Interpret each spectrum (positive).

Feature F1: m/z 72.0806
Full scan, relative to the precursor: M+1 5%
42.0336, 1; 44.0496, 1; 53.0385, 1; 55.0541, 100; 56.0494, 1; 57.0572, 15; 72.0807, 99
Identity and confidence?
Ion formula C4H10N+; adduct and structure open. Elutes at 200 s. CE 50.
Peaks:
72.0807 C4H10N+ (precursor)
55.0541 C4H7+ (loss of NH3)

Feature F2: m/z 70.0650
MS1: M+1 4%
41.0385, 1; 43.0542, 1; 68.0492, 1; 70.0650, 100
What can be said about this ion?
Ion formula C4H8N+; adduct and structure open. May be an in-source fragment. Elutes at 200 s. CE 50.
Peaks:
70.0650 C4H8N+ (precursor)
43.0542 C3H7+ (loss of HCN)
41.0385 C3H5+ (loss of CH3N)

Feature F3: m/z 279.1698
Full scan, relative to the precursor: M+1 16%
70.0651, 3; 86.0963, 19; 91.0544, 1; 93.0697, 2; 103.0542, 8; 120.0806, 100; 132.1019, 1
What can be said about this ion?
Tentatively H-Phe-Leu-OH, CC(C)CC(NC(=O)C(N)Cc1ccccc1)C(=O)O or a related isomer (C15H22N2O3, [M+H]+). Elutes at 201 s. CE 50.
Peaks:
120.0806 C8H10N+ (loss of C7H13NO3)
103.0542 C8H7+ (loss of C7H16N2O3)
86.0963 C5H12N+ (loss of C10H11NO3)

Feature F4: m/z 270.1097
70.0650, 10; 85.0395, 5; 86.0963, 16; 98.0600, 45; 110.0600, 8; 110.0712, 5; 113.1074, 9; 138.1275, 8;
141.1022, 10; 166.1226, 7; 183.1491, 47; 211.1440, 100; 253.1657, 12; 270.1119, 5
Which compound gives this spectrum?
Ion formula C11H17N4O2S+; adduct and structure open. What was isolated is the M+1 isotope of that ion. The spectrum may be mixed. Elutes at 203 s. CE 50.

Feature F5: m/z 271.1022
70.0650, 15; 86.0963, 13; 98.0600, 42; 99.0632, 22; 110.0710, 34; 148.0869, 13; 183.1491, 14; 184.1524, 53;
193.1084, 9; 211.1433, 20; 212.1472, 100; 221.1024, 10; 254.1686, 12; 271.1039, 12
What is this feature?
Ion formula probably C11H17N4O2S+. What was isolated is the M+2 isotope of that ion. The spectrum may be mixed. Elutes at 203 s. CE 50.

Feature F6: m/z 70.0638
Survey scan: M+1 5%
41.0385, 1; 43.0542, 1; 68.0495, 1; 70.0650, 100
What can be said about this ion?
Ion formula probably C4H8N+. Elutes at 203 s. CE 50.
Peaks:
70.0650 C4H8N+ (precursor)
43.0542 C3H7+ (loss of HCN)
41.0385 C3H5+ (loss of CH3N)

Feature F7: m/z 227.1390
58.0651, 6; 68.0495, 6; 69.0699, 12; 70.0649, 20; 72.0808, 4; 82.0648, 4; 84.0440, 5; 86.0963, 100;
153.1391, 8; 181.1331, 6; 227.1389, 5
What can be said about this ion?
Likely formula C11H18N2O3 ([M+H]+, ion C11H19N2O3+). The spectrum may be mixed. Elutes at 203 s. CE 50.
Structure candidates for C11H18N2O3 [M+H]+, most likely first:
CCC(C)C1NC(=O)C2C(O)CCN2C1=O: 0.08
CCC(C)C1NC(=O)C2CCC(O)N2C1=O: 0.05
cyclo(2-Hydroxy-Pro-Leu), CC(C)CC1NC(=O)C2(O)CCCN2C1=O: 0.04
Staphyloamide A, CCC(C)C1NC(=O)C2(O)CCCN2C1=O: 0.04
CC(C)CC1NC(=O)C2C(O)CCN2C1=O: 0.03
something else: 0.76
Peaks:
227.1389 C11H19N2O3+ (precursor)
181.1331 C10H17N2O+ (loss of CH2O2)
153.1391 C9H17N2+ (loss of C2H2O3)
86.0963 C5H12N+ (loss of C6H7NO3)
84.0440 C4H6NO+ (loss of C7H13NO2)
72.0808 C4H10N+ (loss of C7H9NO3)
70.0649 C4H8N+ (loss of C7H11NO3)
69.0699 C5H9+ (loss of C6H10N2O3)
68.0495 C4H6N+ (loss of C7H13NO3)
58.0651 C3H8N+ (loss of C8H11NO3)

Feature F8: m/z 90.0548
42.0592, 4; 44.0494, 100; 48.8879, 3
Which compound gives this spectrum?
Likely formula C3H7NO2 ([M+H]+, ion C3H8NO2+). This scan alone may not settle the call. Elutes at 204 s. CE 50.
Structure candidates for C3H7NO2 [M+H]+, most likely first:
Alanine, CC(N)C(=O)O: 0.46
Sarcosine, CNCC(=O)O: 0.12
something else: 0.42
Peaks:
44.0494 C2H6N+ (loss of CH2O2)

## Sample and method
Source: Escherichia coli
Instrument: Thermo Orbitrap Exploris 240
Material: culture supernatant
Strain: clinical isolate
Dose: 4x MIC
Time: 2 h
Study: Evaluation of in vitro pharmacodynamic drug interactions of ceftazidime-avibactam with tigecycline in ESBL- (extended spectrum beta-lactamase) and carbapenemase producing Escherichia coli
